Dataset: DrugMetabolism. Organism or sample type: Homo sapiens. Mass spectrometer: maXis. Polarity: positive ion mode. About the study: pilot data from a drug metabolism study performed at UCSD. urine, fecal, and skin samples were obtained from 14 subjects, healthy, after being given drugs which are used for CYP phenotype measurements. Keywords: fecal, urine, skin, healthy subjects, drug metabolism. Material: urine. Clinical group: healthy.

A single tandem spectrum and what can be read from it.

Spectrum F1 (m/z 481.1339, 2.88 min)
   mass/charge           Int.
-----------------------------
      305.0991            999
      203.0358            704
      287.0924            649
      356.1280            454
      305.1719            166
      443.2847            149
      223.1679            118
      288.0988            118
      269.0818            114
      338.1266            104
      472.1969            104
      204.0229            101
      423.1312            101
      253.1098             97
Precursor loses C6H8O6 to 305.0991. Ranked ion formulas (unconfirmed): C23H21N4O8+, score 0.14. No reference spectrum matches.
